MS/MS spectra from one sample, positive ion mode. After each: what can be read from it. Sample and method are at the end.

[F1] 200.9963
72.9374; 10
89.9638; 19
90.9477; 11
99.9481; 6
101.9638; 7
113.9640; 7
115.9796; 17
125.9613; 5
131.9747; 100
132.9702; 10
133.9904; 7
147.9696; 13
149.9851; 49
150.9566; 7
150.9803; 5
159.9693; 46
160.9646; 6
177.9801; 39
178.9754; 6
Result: Likely inorganic or metal-containing ion. Elutes at 7.8 min.

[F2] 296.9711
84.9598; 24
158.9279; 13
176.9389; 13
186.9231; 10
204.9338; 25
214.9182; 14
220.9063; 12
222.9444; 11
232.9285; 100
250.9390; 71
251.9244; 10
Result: Likely inorganic or metal-containing ion. Elutes at 7.9 min.

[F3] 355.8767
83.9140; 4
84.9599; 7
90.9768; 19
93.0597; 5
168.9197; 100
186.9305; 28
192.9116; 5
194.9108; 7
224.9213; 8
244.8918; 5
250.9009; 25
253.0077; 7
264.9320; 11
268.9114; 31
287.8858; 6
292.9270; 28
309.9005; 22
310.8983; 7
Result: Likely inorganic or metal-containing ion. Elutes at 7.9 min.

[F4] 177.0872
56.0500; 24 <C3H6N+>
58.0656; 6 <C3H8N+>
70.9421; 4
88.0217; 9
102.0551; 100 <C4H8NO2+>
103.0585; 4
111.9686; 7
119.0495; 18
131.0820; 6 <C5H11N2O2+>
135.9267; 8
136.0873; 6
153.9371; 29
155.9750; 7
159.0766; 4 <C6H11N2O3+>
177.0870; 12 <C6H13N2O4+ precursor>
Result: Ion C6H13N2O4+, likely [M+H]+ of C6H12N2O4; structure open. Elutes at 7.8 min.
Candidates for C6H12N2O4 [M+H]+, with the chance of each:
- 0.32 Ethylenediaminediacetic acid, O=C(O)CNCCNCC(=O)O
- 0.68 other

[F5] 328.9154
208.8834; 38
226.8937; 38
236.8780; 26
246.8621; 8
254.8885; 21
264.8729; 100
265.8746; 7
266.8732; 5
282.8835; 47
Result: Likely inorganic or metal-containing ion. Elutes at 7.8 min.

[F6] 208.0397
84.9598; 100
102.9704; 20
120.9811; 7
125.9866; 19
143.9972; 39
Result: Likely calcium adduct ion: CaC7H10N3O2+. Elutes at 7.9 min.

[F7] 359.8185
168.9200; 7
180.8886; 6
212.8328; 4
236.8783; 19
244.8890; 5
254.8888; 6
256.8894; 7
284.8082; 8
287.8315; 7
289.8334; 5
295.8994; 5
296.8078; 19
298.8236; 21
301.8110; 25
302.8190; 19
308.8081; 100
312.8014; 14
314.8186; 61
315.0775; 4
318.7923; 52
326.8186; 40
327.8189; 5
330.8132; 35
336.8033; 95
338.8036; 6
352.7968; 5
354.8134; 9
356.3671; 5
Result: Likely inorganic or metal-containing ion. Elutes at 7.8 min.

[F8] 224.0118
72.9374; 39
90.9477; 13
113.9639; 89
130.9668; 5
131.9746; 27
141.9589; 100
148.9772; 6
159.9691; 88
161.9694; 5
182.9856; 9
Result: Likely inorganic or metal-containing ion. Elutes at 7.8 min.

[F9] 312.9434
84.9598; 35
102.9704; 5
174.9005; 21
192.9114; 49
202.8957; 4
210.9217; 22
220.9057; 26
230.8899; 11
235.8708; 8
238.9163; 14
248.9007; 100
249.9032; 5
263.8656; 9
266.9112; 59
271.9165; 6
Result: Likely inorganic or metal-containing ion. Elutes at 7.9 min.

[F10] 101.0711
56.9653; 23
59.0608; 100 <C2H7N2+>
60.0448; 24 <C2H6NO+>
79.0181; 11
88.0233; 8
101.0712; 5 <C4H9N2O+ precursor>
Result: Ion C4H9N2O+, likely [M+H]+ of C4H8N2O; structure open. Elutes at 7.8 min.
Candidates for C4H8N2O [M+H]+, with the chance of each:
- 0.15 N-(1-aminoethenyl)acetamide, C=C(N)NC(C)=O
- 0.07 N-(methyliminomethyl)acetamide, CN=CNC(C)=O
- 0.78 other

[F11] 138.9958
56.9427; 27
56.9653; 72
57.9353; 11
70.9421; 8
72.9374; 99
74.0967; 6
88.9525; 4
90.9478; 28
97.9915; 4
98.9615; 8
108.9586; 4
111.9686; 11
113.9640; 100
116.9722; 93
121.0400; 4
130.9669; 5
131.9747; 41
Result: Likely inorganic or metal-containing ion. Elutes at 7.8 min.

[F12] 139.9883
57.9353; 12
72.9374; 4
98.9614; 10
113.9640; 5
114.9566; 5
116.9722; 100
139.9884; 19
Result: Likely nickel adduct ion: NiC4H6N2+. Elutes at 7.8 min.

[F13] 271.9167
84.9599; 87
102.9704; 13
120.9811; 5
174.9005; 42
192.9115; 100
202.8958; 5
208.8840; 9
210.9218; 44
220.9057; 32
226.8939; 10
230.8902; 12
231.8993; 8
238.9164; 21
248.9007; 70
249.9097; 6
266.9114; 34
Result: Likely inorganic or metal-containing ion. Elutes at 7.8 min.

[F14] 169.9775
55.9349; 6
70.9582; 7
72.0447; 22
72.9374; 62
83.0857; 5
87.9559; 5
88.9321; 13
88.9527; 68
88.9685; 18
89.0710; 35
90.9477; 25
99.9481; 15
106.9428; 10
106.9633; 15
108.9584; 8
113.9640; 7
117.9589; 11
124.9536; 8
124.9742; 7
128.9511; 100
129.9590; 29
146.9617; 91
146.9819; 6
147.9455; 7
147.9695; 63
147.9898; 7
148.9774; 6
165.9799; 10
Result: Likely inorganic or metal-containing ion. Elutes at 7.9 min.

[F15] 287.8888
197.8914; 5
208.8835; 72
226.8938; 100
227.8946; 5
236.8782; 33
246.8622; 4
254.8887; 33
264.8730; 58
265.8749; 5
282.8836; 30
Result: Likely inorganic or metal-containing ion. Elutes at 7.8 min.

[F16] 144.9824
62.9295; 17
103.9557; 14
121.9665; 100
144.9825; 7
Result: Likely inorganic or metal-containing ion. Elutes at 7.8 min.

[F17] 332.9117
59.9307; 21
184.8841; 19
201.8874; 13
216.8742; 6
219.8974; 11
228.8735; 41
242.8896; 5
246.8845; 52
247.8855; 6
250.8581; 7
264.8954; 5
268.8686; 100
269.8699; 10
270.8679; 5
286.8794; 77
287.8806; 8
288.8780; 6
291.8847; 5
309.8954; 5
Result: Likely inorganic or metal-containing ion. Elutes at 7.8 min.

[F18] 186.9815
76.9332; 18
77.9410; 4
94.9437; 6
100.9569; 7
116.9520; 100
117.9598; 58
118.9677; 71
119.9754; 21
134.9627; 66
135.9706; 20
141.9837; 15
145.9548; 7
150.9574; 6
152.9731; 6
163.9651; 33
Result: Likely inorganic or metal-containing ion. Elutes at 7.8 min.

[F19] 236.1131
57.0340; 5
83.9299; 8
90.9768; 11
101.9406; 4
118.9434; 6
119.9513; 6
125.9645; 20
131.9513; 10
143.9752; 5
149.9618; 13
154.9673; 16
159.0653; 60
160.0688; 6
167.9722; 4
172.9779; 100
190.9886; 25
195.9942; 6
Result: Composition C9H18NO6+; not identified further. Some main peaks are unassigned, so the spectrum may be mixed. Elutes at 7.9 min.

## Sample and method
Species: Mus musculus
Acquired on: Q Exactive
Sample: time: 10 weeks; material: blood plasma
Title: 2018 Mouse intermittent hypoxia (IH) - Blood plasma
